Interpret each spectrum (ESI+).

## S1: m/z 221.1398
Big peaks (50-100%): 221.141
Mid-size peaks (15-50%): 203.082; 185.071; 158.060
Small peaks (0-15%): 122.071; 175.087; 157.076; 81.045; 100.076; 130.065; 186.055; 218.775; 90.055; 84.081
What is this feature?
By mass alone: 130.065 C9H8N+, 122.071 C6H8N3+, 100.076 C5H10NO+, 84.081 C5H10N+, 81.045 C4H5N2+. Observed at 33 s.

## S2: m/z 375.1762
Big peaks (50-100%): 170.081 [C8H12NO3+]; 128.071 [C6H10NO2+]
Mid-size peaks (15-50%): 188.092 [C8H14NO4+]; 111.044 [C6H7O2+]
Small peaks (0-15%): 110.060 [C6H8NO+]; 86.097 [C5H12N+]; 358.104; 152.070 [C8H10NO2+]; 84.044 [C4H6NO+]; 126.055 [C6H8NO2+]; 60.045 [C2H6NO+]; 301.899; 286.177; 72.081 [C4H10N+]
Annotation?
Tentative composition C16H27N2O8+. Observed at 34 s.

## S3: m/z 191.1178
Big peaks (50-100%): 130.065 [C9H8N+ indolylmethyl (quinolinium)]
Small peaks (0-15%): 174.091 [C11H12NO+ (loss of NH3)]; 132.081 [C9H10N+ (*Cc1c[nH]c2ccccc12)]; 191.119 [precursor]; 167.976; 60.045 [C2H6NO+]; 88.022; 145.100; 135.983; 144.079; 95.086
Identity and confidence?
[M+H]+ of C11H14N2O, probably Tryptophanol, NC(CO)Cc1c[nH]c2ccccc12. Class: Indoles and derivatives. Observed at 72 s.
Chance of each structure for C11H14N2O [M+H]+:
Tryptophanol, NC(CO)Cc1c[nH]c2ccccc12 (0.71)
none of these (0.29)

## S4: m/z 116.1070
Big peaks (50-100%): 60.045 [C2H6NO+ (loss of C4H8)]
Mid-size peaks (15-50%): 116.107 [precursor]; 57.070 [C4H9+ (loss of C2H5NO)]; 74.938; 70.065 [C4H8N+ (loss of C2H6O)]; 92.948
Small peaks (0-15%): 56.965; 72.937; 57.935; 110.958; 55.935; 90.948; 113.964; 56.943
Identity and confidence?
Tentative composition C6H14NO+. This scan alone may not settle the call. Observed at 77 s.

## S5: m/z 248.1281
Big peaks (50-100%): 128.071 [C6H10NO2+]
Small peaks (0-15%): 248.127 [precursor]; 82.065 [C5H8N+]; 230.119; 84.081; 230.154; 171.080; 129.103; 142.902; 124.087; 137.962; 76.985
Annotation?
Ion C14H18NO3+, likely [M+H]+ of C14H17NO3; structure open. Observed at 138 s.
Chance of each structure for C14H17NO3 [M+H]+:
3-(1-oxo-1-phenylpentan-3-yl)-1,3-oxazolidin-2-one, CCC(CC(=O)c1ccccc1)N1CCOC1=O (0.09)
O=C1CCCC2C(O)OCC(c3ccccc3)N12 (0.05)
none of these (0.86)

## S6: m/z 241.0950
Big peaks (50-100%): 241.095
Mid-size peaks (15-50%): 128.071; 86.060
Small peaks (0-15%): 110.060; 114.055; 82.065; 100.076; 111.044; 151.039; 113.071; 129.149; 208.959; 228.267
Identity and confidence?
Neutral losses: C2H8NO4P to 100.076. By mass alone: 128.071 C6H10NO2+, 114.055 C5H8NO2+, 113.071 C5H9N2O+, 111.044 C6H7O2+, 110.060 C6H8NO+, 100.076 C5H10NO+, 86.060 C4H8NO+, 82.065 C5H8N+. Observed at 148 s.

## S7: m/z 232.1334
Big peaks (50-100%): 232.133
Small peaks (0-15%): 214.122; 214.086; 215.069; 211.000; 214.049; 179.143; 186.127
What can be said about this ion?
Tentative composition C14H18NO2+. Observed at 153 s.

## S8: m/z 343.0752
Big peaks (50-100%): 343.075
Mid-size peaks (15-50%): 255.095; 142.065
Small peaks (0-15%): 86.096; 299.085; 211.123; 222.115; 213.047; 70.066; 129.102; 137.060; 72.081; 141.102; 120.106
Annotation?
Candidate ion formulas, none certain: C17H15N2O4S+, score 0.51; C11H16N2NaO9+, score 0.13. If right, neutral C17H14N2O4S, [M+H]+. Assuming C17H15N2O4S+: fragments: 299.085 C16H15N2O2S+, 255.095 C15H15N2S+, 213.047 C12H9N2S+, 211.123 C14H15N2+, 142.065 C10H8N+, 137.060 C8H9O2+, 70.066 C4H8N+. Neutral losses: CO2 to 299.085. Observed at 155 s.

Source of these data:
Source given for the study: environmental samples
MS platform: Q Exactive
Sample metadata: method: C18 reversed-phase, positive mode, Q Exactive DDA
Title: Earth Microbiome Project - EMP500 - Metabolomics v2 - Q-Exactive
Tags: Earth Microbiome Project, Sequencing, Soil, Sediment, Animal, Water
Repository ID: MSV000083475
